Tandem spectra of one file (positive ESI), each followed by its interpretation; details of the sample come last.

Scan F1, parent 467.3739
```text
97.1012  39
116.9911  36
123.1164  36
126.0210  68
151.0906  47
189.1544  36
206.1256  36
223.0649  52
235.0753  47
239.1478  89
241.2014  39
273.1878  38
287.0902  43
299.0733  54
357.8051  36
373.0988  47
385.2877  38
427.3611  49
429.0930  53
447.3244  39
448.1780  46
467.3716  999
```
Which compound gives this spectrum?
Low-mass fragments fit 123.1164 C9H15+, 97.1012 C7H13+. Eluted at 522 s.

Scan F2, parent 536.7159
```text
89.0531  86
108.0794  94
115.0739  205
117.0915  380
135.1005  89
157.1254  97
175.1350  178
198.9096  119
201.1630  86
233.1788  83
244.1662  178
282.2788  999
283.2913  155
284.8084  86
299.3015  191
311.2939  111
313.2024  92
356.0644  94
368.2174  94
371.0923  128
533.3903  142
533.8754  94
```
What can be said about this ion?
Low-mass fragments fit 135.1005 C6H15O3+, 117.0915 C6H13O2+. Eluted at 524 s.

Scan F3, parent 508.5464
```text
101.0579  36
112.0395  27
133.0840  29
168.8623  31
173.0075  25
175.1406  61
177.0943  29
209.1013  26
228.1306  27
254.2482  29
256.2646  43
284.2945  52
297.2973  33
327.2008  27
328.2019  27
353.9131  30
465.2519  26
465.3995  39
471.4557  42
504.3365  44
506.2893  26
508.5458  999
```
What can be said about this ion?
Ion formula probably C34H70NO+. A better scan would help confirm this. Eluted at 525 s.

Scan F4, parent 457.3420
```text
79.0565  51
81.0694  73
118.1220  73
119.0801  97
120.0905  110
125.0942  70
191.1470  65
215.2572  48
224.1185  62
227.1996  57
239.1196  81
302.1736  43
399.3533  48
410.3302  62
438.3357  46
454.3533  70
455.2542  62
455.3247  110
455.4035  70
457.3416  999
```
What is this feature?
Ion formula probably C28H45N2O3+. A better scan would help confirm this. Eluted at 526 s.

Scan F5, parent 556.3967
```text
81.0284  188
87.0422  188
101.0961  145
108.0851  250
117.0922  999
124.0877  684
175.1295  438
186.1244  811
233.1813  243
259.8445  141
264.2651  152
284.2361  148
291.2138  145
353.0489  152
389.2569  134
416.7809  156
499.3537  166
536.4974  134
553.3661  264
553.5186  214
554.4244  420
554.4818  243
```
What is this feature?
Ion formula probably C34H54NO5+. A better scan would help confirm this. Eluted at 529 s.

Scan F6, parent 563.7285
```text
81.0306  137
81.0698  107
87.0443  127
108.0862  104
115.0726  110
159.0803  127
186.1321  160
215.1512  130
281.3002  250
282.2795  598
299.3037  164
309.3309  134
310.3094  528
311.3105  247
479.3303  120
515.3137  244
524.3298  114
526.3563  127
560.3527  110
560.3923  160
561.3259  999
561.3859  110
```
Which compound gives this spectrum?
Low-mass fragments fit 87.0443 C4H7O2+, 81.0698 C6H9+. Eluted at 531 s.

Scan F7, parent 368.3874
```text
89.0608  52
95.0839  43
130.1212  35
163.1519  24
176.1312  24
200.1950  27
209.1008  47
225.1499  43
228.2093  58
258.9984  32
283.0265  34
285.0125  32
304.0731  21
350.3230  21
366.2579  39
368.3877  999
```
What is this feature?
Ion formula probably C24H50NO+. A better scan would help confirm this. Eluted at 531 s.

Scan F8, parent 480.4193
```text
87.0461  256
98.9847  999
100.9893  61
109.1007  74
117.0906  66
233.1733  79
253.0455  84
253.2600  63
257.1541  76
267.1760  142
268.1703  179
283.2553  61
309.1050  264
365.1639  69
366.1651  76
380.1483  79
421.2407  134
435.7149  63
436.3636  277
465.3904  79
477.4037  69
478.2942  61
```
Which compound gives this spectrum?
Ion formula probably C26H59NO4P+. A better scan would help confirm this. Eluted at 533 s.

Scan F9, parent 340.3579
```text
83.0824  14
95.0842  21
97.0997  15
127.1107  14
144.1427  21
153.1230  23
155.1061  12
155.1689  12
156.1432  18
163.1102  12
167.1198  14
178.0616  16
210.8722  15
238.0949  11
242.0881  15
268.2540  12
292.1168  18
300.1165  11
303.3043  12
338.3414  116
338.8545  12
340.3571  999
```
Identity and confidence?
Ion formula probably C22H46NO+. Eluted at 533 s.

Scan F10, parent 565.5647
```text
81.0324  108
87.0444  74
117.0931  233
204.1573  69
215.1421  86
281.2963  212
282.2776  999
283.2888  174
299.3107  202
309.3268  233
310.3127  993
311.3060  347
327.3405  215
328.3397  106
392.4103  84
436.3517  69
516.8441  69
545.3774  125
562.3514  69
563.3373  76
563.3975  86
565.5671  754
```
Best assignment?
Ion formula probably C36H73N2O2+. A better scan would help confirm this. Eluted at 537 s.

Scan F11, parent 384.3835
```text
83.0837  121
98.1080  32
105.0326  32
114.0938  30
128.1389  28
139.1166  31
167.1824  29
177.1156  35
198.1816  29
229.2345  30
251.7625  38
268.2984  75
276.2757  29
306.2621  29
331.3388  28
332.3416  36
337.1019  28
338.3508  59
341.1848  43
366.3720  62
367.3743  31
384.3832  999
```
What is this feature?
Ion formula probably C24H50NO2+. Eluted at 537 s.

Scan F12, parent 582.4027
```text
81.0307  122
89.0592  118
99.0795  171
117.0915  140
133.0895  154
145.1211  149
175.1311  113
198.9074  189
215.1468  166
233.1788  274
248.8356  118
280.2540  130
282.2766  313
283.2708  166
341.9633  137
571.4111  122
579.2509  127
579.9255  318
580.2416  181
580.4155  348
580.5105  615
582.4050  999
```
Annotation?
Low-mass fragments fit 117.0915 C6H13O2+, 89.0592 C4H9O2+. Often a marker: 89.0592 (polyethylene glycol unit); isomers are possible. Eluted at 541 s.

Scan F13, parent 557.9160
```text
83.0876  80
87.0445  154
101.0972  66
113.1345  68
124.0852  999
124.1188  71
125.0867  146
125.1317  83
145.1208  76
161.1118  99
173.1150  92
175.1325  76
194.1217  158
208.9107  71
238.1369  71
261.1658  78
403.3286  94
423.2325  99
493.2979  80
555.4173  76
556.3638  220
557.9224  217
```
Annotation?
Low-mass fragments fit 125.1317 C9H17+, 87.0445 C4H7O2+. Eluted at 543 s.

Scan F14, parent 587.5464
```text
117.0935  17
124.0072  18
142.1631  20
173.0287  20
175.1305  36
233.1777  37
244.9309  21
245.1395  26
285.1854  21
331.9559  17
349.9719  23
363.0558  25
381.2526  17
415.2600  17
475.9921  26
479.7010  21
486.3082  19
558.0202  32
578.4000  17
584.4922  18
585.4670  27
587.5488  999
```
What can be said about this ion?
Ion formula probably C36H72N2NaO2+. This ion alone may not settle the call. Eluted at 544 s.

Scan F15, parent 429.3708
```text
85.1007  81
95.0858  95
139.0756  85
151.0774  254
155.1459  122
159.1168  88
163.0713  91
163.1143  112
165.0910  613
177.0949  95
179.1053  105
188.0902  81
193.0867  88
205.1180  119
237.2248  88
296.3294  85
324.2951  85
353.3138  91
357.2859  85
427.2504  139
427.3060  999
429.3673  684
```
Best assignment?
Low-mass fragments fit 159.1168 C12H15+, 95.0858 C7H11+, 85.1007 C6H13+. Eluted at 547 s.

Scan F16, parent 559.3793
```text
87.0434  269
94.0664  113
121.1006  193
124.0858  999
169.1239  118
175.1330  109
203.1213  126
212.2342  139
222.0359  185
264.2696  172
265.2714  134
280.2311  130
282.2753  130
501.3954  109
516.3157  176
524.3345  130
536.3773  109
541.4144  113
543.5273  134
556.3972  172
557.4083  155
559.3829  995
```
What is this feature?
Low-mass fragments fit 121.1006 C9H13+, 87.0434 C4H7O2+. Eluted at 547 s.

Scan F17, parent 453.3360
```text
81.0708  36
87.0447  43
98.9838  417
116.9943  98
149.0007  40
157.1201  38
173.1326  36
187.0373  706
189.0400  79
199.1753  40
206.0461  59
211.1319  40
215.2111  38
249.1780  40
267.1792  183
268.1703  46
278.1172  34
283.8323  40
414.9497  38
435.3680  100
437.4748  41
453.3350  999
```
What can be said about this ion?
Ion formula probably C30H45O3+. Eluted at 550 s.

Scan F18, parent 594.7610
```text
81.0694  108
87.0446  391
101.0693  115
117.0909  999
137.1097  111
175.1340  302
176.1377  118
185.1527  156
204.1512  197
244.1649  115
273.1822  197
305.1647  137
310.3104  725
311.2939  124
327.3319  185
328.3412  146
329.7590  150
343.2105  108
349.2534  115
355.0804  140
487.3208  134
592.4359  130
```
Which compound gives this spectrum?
Low-mass fragments fit 87.0446 C4H7O2+, 81.0694 C6H9+. Eluted at 551 s.

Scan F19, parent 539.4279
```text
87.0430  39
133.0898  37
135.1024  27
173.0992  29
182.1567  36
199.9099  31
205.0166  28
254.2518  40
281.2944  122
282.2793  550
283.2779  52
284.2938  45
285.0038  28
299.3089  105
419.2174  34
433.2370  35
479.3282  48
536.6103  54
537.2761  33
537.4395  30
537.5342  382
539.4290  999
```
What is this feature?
Ion formula probably C30H60NaO6+. This ion alone may not settle the call. Much of the strong signal is not assigned to this ion. Eluted at 551 s.

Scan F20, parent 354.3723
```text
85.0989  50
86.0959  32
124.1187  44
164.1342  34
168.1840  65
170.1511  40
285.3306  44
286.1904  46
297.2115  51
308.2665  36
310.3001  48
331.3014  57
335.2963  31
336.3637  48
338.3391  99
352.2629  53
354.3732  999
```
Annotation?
Ion formula probably C23H48NO+. Eluted at 552 s.

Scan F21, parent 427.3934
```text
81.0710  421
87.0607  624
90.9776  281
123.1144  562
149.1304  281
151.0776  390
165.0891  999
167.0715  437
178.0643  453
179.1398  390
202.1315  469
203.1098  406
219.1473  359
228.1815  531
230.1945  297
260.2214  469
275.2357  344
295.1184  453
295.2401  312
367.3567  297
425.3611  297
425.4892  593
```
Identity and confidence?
Ion formula probably C30H51O+. Eluted at 553 s.

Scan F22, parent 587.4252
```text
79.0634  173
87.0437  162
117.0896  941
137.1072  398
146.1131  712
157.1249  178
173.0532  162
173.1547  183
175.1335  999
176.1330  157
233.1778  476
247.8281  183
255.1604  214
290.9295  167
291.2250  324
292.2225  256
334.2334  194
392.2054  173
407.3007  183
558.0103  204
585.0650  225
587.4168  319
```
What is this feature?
Low-mass fragments fit 173.1547 C10H21O2+, 137.1072 C8H13N2+, 87.0437 C4H7O2+. Eluted at 554 s.

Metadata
Organism: Homo sapiens
Mass spectrometer: maXis
Study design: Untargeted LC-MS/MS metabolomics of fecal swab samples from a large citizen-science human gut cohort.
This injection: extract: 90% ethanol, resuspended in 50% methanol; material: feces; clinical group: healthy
Title: AmericanGut3K dataset
